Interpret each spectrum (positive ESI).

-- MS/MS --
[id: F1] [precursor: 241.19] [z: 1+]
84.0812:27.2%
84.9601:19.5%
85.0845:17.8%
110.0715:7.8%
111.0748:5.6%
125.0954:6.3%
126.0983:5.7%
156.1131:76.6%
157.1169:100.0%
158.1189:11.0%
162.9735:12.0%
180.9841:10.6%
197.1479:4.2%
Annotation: Small ions: 84.0812 C5H10N+. Often a marker: 84.0812 (lysine or pipecolate immonium); isomers are possible. No formula scored well. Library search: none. It comes off at 57 s.

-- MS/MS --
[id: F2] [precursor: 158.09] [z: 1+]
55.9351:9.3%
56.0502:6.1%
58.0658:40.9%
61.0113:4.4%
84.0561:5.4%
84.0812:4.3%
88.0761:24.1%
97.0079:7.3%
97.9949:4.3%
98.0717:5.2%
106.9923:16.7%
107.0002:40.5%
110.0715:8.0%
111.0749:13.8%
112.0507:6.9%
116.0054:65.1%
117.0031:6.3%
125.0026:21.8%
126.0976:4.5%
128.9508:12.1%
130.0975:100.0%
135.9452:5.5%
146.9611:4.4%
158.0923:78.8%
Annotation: Small ions: 112.0507 C4H6N3O+, 88.0761 C4H10NO+, 58.0658 C3H8N+. No formula scored well. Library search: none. It comes off at 55 s.

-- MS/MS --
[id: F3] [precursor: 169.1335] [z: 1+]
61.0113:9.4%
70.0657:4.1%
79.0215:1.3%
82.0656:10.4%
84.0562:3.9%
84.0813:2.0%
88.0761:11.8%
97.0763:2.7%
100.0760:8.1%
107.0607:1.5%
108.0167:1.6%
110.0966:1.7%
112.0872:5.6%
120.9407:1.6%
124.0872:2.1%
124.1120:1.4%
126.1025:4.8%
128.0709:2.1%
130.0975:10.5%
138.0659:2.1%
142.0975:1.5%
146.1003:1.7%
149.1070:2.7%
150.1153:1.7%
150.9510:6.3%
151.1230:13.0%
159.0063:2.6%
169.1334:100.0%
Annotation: Small ions: 151.1230 C9H15N2+, 126.1025 C6H12N3+, 124.1120 C8H14N+, 124.0872 C6H10N3+, 112.0872 C5H10N3+, 110.0966 C7H12N+, 100.0760 C5H10NO+, 97.0763 C5H9N2+, 88.0761 C4H10NO+, 84.0813 C5H10N+, 82.0656 C5H8N+, 70.0657 C4H8N+. Often a marker: 84.0813 (lysine or pipecolate immonium), 70.0657 (proline immonium); isomers are possible. No formula scored well. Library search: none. It comes off at 55 s.

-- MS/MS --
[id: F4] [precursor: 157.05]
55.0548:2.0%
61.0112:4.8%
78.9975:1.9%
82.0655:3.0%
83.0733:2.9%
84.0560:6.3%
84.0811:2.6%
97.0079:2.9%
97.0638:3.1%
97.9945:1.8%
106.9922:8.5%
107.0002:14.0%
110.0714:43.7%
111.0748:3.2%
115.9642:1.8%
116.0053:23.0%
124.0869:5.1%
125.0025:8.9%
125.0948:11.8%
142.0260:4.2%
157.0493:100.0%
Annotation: No formula scored well. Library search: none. It comes off at 61 s.

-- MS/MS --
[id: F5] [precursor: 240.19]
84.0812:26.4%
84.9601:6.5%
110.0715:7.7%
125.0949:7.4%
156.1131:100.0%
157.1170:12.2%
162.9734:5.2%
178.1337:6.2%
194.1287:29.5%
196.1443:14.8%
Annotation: No formula scored well. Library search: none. It comes off at 54 s.

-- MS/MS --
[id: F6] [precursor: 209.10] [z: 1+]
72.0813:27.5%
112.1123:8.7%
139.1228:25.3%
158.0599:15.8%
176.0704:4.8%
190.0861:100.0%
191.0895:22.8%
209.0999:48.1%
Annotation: Small ions: 72.0813 C4H10N+. No formula scored well. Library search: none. It comes off at 60 s.

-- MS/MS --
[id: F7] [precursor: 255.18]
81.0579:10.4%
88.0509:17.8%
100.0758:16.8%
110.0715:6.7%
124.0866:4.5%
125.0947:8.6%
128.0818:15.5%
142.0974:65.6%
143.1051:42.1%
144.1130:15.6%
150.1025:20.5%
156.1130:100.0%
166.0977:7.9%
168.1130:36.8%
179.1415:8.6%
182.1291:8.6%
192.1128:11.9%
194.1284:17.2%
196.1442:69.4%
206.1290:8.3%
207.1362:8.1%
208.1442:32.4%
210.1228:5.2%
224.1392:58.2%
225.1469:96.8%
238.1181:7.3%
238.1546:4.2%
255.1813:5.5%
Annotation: Small ions: 168.1130 C8H14N3O+, 166.0977 C8H12N3O+, 156.1130 C7H14N3O+, 150.1025 C8H12N3+, 144.1130 C6H14N3O+, 142.0974 C6H12N3O+, 128.0818 C5H10N3O+, 110.0715 C5H8N3+, 100.0758 C5H10NO+. No formula scored well. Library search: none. It comes off at 60 s.

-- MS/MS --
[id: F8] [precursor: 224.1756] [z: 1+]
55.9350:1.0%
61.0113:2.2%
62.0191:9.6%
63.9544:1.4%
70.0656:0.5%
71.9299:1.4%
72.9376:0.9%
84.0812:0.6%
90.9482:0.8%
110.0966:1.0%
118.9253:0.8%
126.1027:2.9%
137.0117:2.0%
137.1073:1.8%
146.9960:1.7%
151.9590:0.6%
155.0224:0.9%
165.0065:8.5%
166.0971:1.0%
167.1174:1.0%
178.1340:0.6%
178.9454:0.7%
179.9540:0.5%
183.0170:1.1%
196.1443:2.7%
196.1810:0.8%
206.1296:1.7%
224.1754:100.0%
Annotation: Small ions: 166.0971 C8H12N3O+, 137.1073 C8H13N2+, 126.1027 C6H12N3+, 110.0966 C7H12N+, 84.0812 C5H10N+, 70.0656 C4H8N+. No formula scored well. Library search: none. It comes off at 57 s.

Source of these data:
Sample origin: Euphorbiaceae
Mass spectrometer: Q-Exactive Plus
Preparation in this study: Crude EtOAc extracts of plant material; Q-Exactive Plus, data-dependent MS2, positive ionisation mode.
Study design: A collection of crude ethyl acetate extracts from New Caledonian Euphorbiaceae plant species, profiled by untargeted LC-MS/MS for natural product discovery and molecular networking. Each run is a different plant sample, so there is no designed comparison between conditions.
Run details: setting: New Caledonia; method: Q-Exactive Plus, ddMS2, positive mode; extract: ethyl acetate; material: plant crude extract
Project: New Caledonian Euphorbiaceae part1
